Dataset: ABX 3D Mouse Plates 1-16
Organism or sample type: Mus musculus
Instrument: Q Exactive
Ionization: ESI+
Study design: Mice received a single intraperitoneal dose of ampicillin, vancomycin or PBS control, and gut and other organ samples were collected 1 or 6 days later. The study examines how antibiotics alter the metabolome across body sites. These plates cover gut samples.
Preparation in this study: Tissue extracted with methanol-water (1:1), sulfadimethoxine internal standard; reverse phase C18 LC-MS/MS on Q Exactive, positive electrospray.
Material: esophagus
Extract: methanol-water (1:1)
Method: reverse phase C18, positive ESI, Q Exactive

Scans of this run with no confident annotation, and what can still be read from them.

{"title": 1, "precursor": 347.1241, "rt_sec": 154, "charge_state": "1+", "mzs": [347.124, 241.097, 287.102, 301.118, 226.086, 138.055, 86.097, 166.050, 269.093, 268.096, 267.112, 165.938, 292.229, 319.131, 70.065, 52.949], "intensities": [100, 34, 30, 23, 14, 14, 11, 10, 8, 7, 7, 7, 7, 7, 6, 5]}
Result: Likely formula C17H18N2O6 ([M+H]+, ion C17H19N2O6+).
Peak assignments: 70.065: C4H8N+; 86.097: C5H12N+; 138.055: C7H8NO2+; 166.050: C8H8NO3+; 226.086: C14H12NO2+; 241.097: C14H13N2O2+; 267.112: C16H15N2O2+ (CH4O4 lost); 268.096: C16H14NO3+ (CH5NO3 lost); 269.093: C15H13N2O3+ (C2H6O3 lost); 287.102: C15H15N2O4+ (C2H4O2 lost); 301.118: C16H17N2O4+ (CH2O2 lost); 347.124: precursor

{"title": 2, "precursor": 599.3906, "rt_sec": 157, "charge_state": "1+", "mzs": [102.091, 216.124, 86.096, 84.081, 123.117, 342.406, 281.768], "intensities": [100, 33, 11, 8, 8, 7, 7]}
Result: Best ion formula, uncertain: C27H51N8O7+. A better scan would help confirm this.
Peak assignments: 84.081: C5H10N+; 86.096: C5H12N+; 102.091: C5H12NO+; 123.117: C9H15+

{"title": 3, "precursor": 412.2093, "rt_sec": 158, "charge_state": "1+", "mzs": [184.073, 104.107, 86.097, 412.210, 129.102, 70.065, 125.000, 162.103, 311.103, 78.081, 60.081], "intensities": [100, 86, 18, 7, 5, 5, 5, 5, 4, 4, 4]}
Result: Tentatively the lipid LPC 9:1;O (C17H34NO8P, [M+H]+).
Peak assignments: 70.065: C4H8N+; 86.097: C5H12N+; 104.107: C5H14NO+; 125.000: C2H6O4P+; 184.073: C5H15NO4P+; 412.210: precursor
